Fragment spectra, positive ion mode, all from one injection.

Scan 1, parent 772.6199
124.999   4; 146.982   5; 184.074   100; 185.076   11; 337.273   19 C21H37O3+; 338.279   3; 339.288   18 C21H39O3+; 340.291   5; 629.546   3; 756.562   2; 760.584   8; 769.495   3; 769.590   2; 770.600   5; 772.622   24 C44H87NO7P+ (precursor)
Result: Likely the lipid PC O-36:2 (C44H86NO7P, [M+H]+). Elutes at 716 s.

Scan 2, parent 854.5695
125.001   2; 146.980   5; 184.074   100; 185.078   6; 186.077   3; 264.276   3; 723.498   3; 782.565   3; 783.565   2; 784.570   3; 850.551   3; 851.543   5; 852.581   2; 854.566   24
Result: Likely the lipid PC 42:10 (C50H80NO8P, [M+H]+). Elutes at 716 s.

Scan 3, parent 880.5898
109.100   4; 146.981   8; 184.075   12; 263.236   6 C18H31O+; 265.247   8; 266.256   3; 283.019   11; 337.284   4 C18H42O3P+; 339.287   6 C21H39O3+; 603.536   100 C39H71O4+; 603.630   3; 604.535   40; 605.529   10; 606.543   4; 626.525   4; 746.508   4; 810.581   4; 876.581   4; 877.570   6; 878.699   4; 880.585   5 C45H87NO13P+ (precursor)
Result: Likely formula C45H83O13P ([M+NH4]+, ion C45H87NO13P+). Likely class: Glycerophospholipids. Elutes at 735 s.

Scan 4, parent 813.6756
125.000   2; 146.981   6; 184.073   100; 185.075   6; 186.077   2; 341.301   6; 361.274   9 C23H37O3+; 626.529   3; 627.537   5; 809.574   4; 810.596   24; 811.601   19; 811.667   14; 813.682   3 C47H94N2O6P+ (precursor)
Result: Likely the lipid SM 42:2;O2 (C47H93N2O6P, [M+H]+). Elutes at 739 s.

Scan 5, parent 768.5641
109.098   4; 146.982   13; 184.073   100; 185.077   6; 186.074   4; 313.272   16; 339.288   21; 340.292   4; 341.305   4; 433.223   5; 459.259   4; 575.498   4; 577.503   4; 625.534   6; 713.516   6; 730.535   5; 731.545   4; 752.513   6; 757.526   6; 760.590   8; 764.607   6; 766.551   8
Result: Tentative composition C40H81NO10P+. The selected precursor is its M+2 isotope peak. Elutes at 753 s.

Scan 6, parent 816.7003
124.999   4; 146.981   5; 184.073   100; 185.075   12; 207.997   5; 339.291   12; 341.304   6 C21H41O3+; 363.283   6; 365.305   6; 463.217   13; 627.536   29; 628.535   12; 629.549   4; 631.563   5; 760.588   5; 806.566   5; 808.574   4; 812.600   7; 813.629   4; 813.684   7; 814.635   9; 816.695   9 C46H95N3O6P+ (precursor)
Result: Tentatively the lipid SM 41:2;O2 (C46H91N2O6P, [M+NH4]+). Elutes at 755 s.

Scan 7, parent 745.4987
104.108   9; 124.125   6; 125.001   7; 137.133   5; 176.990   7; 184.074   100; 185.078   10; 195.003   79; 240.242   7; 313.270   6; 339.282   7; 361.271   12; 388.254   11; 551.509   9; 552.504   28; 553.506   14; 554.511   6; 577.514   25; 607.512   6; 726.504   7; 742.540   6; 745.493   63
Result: No confident match or formula. Elutes at 757 s.

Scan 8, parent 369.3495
105.070   13 C8H9+; 107.084   8; 109.101   11 C8H13+; 119.084   9 C9H11+; 123.114   6; 133.100   9 C10H13+; 135.116   12 C10H15+; 145.101   9 C11H13+; 147.116   20 C11H15+; 149.131   12; 159.116   9 C12H15+; 161.130   30; 173.134   7 C13H17+ (loss of C14H28); 175.145   9; 189.161   6; 203.181   10 C15H23+ (loss of C12H22); 215.178   8 C16H23+ (loss of C11H22); 243.206   6; 247.239   6; 273.254   6; 287.271   6 C21H35+ (loss of C6H10); 369.349   100 C27H45+ (precursor)
Result: Ion formula C27H45+; adduct and structure open. Elutes at 797 s.

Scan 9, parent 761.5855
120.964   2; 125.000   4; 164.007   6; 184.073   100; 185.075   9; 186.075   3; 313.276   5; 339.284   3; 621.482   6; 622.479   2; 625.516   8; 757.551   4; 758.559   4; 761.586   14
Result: Likely the lipid PC 34:1 (C42H82NO8P, [M+H]+). The selected precursor is its M+1 isotope peak. Elutes at 798 s.

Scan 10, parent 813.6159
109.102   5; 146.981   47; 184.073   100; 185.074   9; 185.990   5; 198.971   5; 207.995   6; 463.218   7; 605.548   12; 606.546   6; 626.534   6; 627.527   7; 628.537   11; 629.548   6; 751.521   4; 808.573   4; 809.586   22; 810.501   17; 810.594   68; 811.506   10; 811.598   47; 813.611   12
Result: Tentative composition C46H87NO8P+. The selected precursor is its M+1 isotope peak. Elutes at 799 s.

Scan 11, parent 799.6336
146.981   22; 164.011   6 C4H7NO4P+; 184.073   100; 195.003   26; 339.291   22; 340.289   18; 341.305   10 C21H41O3+; 342.308   7; 443.256   5 C23H40O6P+; 459.250   14 C23H40O7P+; 461.260   25; 462.270   9; 625.524   7 C33H74N2O6P+ (loss of C12H14O); 782.577   6; 786.594   6; 787.596   6; 788.624   10; 789.599   7; 796.525   12; 796.609   13; 797.532   25; 799.627   13 C45H88N2O7P+ (precursor)
Result: Tentative composition C45H88N2O7P+. Elutes at 804 s.

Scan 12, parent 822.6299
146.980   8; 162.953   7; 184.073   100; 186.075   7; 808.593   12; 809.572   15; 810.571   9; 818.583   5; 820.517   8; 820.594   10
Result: Likely formula C48H88NO7P ([M+H]+, ion C48H89NO7P+). This scan alone may not settle the call. Elutes at 934 s.

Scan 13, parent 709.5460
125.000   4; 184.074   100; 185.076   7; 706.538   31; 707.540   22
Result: Tentative composition C37H78N2O8P+. Another ion of the same compound would help confirm this. Elutes at 937 s.

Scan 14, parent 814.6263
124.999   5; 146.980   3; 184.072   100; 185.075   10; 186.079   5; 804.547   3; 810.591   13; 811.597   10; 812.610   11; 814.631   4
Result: Tentative composition C46H89NO8P+. This scan alone may not settle the call. Elutes at 938 s.

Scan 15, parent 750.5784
98.981   5; 124.996   6; 146.984   19; 184.074   100; 185.074   13; 186.079   5; 363.288   5 C23H39O3+; 387.281   6; 571.473   7; 605.549   6; 606.555   11; 611.535   7; 612.547   9 C37H75NO3P+ (loss of C7H6O3); 712.504   4; 742.514   6; 746.580   10; 747.585   6; 748.584   53
Result: Likely the lipid PC O-36:4 (C44H82NO7P, [M+H-H2O]+). Elutes at 1007 s.

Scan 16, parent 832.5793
142.950   6; 146.981   52; 184.073   100; 208.001   18; 341.309   9; 463.226   6 C25H36O6P+; 464.218   7 C24H35NO6P+; 627.521   7; 629.559   5; 649.517   15; 650.524   9 C39H73NO4P+ (loss of C9H10O4); 651.530   8; 652.544   6; 745.470   12; 747.494   11 C43H72O8P+ (loss of C5H11N); 748.484   8; 773.501   7; 780.546   5; 806.561   5; 830.561   12; 830.705   7; 832.582   41 C48H83NO8P+ (precursor)
Result: Likely formula C48H82NO8P ([M+H]+, ion C48H83NO8P+). Elutes at 1019 s.

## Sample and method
Source: Homo sapiens
Instrument: maXis
Study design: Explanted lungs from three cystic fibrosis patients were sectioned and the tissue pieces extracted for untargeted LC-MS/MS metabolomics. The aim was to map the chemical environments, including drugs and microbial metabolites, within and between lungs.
Clinical group: cystic fibrosis
Material: lung tissue
Extract: ethyl acetate:methanol:water 2:2:1
Dataset: Cystic Fibrosis Human lung tissue
